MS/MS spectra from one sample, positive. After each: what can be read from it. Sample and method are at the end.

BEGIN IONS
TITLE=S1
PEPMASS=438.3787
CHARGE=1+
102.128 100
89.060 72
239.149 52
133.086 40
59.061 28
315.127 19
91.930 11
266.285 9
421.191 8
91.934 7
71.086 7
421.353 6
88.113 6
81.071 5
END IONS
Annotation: Tentative composition C23H52NO6+. Likely class: Organooxygen compounds. tR 4.5 min.
Peak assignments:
  71.086 = C5H11+
  81.071 = C6H9+
  239.149 = C10H23O6+ loss of C13H29N
  421.353 = C23H49O6+ loss of NH3

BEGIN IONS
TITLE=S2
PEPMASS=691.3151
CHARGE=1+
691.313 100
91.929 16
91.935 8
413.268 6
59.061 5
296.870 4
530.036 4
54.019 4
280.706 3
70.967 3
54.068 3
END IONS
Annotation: Tentative composition C34H54NaO9P2+. This ion alone may not settle the call. tR 4.5 min.

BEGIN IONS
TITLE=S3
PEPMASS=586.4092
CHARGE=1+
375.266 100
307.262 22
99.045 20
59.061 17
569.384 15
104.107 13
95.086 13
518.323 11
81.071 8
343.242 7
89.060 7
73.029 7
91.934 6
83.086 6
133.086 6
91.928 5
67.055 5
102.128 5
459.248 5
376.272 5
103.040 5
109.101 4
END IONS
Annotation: Precursor loses NH3 to 569.384. Low-mass fragments fit 104.107 C5H14NO+, 95.086 C7H11+, 89.060 C4H9O2+, 83.086 C6H11+, 81.071 C6H9+, 73.029 C3H5O2+, 67.055 C5H7+, 59.061 C2H7N2+. tR 4.5 min.

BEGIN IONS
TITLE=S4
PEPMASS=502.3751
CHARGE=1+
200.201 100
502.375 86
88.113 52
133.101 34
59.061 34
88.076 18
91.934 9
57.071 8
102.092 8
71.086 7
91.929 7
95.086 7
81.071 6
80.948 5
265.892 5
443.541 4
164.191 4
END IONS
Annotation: Low-mass fragments fit 95.086 C7H11+, 88.113 C5H14N+, 88.076 C4H10NO+, 81.071 C6H9+, 71.086 C5H11+, 59.061 C2H7N2+, 57.071 C4H9+. tR 4.5 min.

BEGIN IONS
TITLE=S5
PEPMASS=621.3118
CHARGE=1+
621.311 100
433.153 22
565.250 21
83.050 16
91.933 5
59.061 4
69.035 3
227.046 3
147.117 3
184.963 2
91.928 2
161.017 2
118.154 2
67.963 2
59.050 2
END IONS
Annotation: Tentative composition C33H51O7P2+. tR 4.5 min.
Peak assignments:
  59.050 = C3H7O+
  69.035 = C4H5O+
  83.050 = C5H7O+
  147.117 = C11H15+
  227.046 = C10H12O4P+
  433.153 = C19H31O7P2+ loss of C14H20
  565.250 = C29H43O7P2+ loss of C4H8
  621.311 = precursor
Ranked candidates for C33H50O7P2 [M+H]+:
  30% CC(C)(C)c1ccc(OP2OCC3(CO2)COP(=O)(Oc2ccc(C(C)(C)C)cc2C(C)(C)C)OC3)c(C(C)(C)C)c1
  70% none of these

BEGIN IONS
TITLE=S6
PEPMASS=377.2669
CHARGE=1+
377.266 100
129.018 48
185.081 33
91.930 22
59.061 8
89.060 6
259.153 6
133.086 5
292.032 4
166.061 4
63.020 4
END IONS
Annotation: Probably MG 18:2, C21H38O4, as [M+Na]+. This ion alone may not settle the call. tR 4.5 min.
Peak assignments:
  129.018 = C5H5O4+
  185.081 = C9H13O4+ loss of C12H25Na
  377.266 = precursor

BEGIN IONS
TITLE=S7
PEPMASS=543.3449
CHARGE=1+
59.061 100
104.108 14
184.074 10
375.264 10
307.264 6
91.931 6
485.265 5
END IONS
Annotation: Low-mass fragments fit 104.108 C5H14NO+, 59.061 C2H7N2+. tR 4.5 min.

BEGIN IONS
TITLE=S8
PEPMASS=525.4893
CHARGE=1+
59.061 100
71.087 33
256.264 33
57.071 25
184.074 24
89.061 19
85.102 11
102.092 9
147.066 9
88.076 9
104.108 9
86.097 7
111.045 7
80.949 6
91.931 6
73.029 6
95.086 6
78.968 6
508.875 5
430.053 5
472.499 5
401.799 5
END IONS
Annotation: Low-mass fragments fit 104.108 C5H14NO+, 95.086 C7H11+, 89.061 C4H9O2+, 88.076 C4H10NO+, 86.097 C5H12N+, 85.102 C6H13+, 73.029 C3H5O2+, 71.087 C5H11+, 59.061 C2H7N2+, 57.071 C4H9+. tR 4.6 min.

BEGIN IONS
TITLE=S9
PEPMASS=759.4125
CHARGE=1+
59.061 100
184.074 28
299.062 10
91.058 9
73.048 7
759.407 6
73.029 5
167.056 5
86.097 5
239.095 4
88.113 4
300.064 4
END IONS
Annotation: Tentative composition C37H65N2O10P2+. This ion alone may not settle the call. tR 4.6 min.
Peak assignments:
  59.061 = C2H7N2+
  73.029 = C3H5O2+
  86.097 = C5H12N+
  88.113 = C5H14N+
  167.056 = C5H11O6+
  184.074 = C5H15NO4P+
  759.407 = precursor

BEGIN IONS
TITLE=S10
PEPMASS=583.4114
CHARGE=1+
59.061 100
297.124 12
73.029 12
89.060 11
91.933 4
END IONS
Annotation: Formula candidates: C35H55N2O5+ 0.16. Low-mass fragments fit 89.060 C4H9O2+, 73.029 C3H5O2+, 59.061 C2H7N2+. tR 4.6 min.

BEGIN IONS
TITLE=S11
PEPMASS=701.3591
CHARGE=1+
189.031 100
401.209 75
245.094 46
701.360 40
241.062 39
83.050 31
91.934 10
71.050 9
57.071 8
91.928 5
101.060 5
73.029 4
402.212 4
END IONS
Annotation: Tentative composition C35H59O10P2+. tR 4.6 min.
Peak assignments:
  57.071 = C4H9+
  71.050 = C4H7O+
  73.029 = C3H5O2+
  83.050 = C5H7O+
  101.060 = C5H9O2+
  189.031 = C7H10O4P+
  241.062 = C11H14O4P+
  245.094 = C11H18O4P+
  401.209 = C20H34O6P+
  701.360 = precursor
Ranked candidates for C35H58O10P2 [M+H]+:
  14% COP(=O)(OCC(CO)(CO)COP(=O)(OC)Oc1ccc(C(C)(C)C)cc1C(C)(C)C)Oc1ccc(C(C)(C)C)cc1C(C)(C)C (in silico)
  86% none of these

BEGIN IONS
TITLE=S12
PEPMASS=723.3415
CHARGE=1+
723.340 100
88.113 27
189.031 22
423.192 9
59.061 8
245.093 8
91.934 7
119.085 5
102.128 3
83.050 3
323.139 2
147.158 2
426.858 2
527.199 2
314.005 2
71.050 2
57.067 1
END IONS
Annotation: C35H58NaO10P2+; most likely C35H58O10P2 as [M+Na]+. No structure assigned. This ion alone may not settle the call. tR 4.6 min.
Peak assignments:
  71.050 = C4H7O+
  83.050 = C5H7O+
  119.085 = C9H11+
  723.340 = precursor

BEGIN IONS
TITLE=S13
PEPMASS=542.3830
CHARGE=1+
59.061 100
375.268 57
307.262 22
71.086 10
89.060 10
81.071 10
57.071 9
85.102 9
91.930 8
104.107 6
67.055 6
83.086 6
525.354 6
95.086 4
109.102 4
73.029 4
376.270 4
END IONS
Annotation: Tentative composition C26H57NO8P+. This ion alone may not settle the call. Some main peaks are unassigned, so the spectrum may be mixed. tR 4.6 min.

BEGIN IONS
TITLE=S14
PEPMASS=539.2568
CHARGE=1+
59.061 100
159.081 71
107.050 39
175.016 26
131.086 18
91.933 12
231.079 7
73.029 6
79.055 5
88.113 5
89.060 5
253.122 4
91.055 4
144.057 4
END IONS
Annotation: Low-mass fragments fit 88.113 C5H14N+, 79.055 C6H7+, 73.029 C3H5O2+, 59.061 C2H7N2+. tR 4.6 min.

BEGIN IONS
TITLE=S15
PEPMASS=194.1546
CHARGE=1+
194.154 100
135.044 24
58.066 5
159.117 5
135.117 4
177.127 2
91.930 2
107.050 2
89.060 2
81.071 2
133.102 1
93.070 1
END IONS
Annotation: C12H20NO+; most likely C12H19NO as [M+H]+. No structure assigned. tR 4.7 min.

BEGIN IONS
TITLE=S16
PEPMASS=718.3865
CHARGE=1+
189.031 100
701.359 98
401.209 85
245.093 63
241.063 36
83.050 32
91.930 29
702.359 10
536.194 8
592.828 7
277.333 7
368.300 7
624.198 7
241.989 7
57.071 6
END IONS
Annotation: C35H62NO10P2+; most likely C35H58O10P2 as [M+NH4]+. No structure assigned. tR 4.7 min.
Peak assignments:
  57.071 = C4H9+
  83.050 = C5H7O+
  189.031 = C7H10O4P+
  241.063 = C11H14O4P+
  245.093 = C11H18O4P+
  401.209 = C20H34O6P+
  701.359 = C35H59O10P2+ loss of NH3
Ranked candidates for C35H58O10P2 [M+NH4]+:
  13% COP(=O)(OCC(CO)(CO)COP(=O)(OC)Oc1ccc(C(C)(C)C)cc1C(C)(C)C)Oc1ccc(C(C)(C)C)cc1C(C)(C)C (in silico)
  87% none of these

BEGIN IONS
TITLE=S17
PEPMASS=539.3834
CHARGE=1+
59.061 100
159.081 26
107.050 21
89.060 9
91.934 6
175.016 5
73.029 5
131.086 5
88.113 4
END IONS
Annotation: A weak lead: LPC 18:1, C26H52NO7P, [M+NH4]+. This ion alone may not settle the call. tR 4.7 min.
Peak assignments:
  59.061 = C2H7N2+
  73.029 = C3H5O2+
  88.113 = C5H14N+
  107.050 = C7H7O+
  131.086 = C10H11+
  159.081 = C11H11O+

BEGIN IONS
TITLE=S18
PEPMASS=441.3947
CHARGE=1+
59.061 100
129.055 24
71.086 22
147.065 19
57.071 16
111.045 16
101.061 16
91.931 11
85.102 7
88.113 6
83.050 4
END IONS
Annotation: C27H53O4+; most likely C27H52O4 as [M+H]+. No structure assigned. tR 4.7 min.
Peak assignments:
  57.071 = C4H9+
  71.086 = C5H11+
  83.050 = C5H7O+
  85.102 = C6H13+
  101.061 = C5H9O2+
  111.045 = C6H7O2+
  129.055 = C6H9O3+
  147.065 = C6H11O4+
Ranked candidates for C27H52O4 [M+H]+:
  14% CCCCCCCCCCCCCOC(=O)CCCCC(=O)OCCCCCCCC (in silico)
  86% none of these

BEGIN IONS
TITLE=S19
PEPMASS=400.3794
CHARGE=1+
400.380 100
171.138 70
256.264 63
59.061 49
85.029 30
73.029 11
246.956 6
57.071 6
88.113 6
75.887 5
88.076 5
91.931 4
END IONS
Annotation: Low-mass fragments fit 88.113 C5H14N+, 88.076 C4H10NO+, 85.029 C4H5O2+, 73.029 C3H5O2+, 59.061 C2H7N2+, 57.071 C4H9+. tR 4.7 min.

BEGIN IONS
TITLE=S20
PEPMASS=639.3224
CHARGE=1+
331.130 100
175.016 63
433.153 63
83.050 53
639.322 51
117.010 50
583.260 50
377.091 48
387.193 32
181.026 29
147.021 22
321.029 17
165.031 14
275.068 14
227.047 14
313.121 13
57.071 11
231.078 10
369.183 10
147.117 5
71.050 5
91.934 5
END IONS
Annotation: Precursor loses C4H8 to 583.260. Low-mass fragments fit 57.071 C4H9+. tR 4.7 min.

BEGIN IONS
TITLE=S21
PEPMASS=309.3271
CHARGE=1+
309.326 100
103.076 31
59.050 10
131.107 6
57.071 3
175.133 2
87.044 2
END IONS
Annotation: Low-mass fragments fit 87.044 C4H7O2+, 59.050 C3H7O+, 57.071 C4H9+. tR 4.8 min.

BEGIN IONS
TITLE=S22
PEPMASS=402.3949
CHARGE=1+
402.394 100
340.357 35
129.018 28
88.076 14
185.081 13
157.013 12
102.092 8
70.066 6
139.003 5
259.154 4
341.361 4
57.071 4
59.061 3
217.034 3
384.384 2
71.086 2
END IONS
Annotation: Low-mass fragments fit 88.076 C4H10NO+, 71.086 C5H11+, 70.066 C4H8N+, 59.061 C2H7N2+, 57.071 C4H9+. tR 4.8 min.

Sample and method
Organism: Homo sapiens
Acquired on: Q-Exactive
Preparation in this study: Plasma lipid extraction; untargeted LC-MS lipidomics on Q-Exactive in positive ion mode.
Method: positive mode LC-MS, Q-Exactive
Material: plasma
Clinical group: early-stage lung cancer
Project: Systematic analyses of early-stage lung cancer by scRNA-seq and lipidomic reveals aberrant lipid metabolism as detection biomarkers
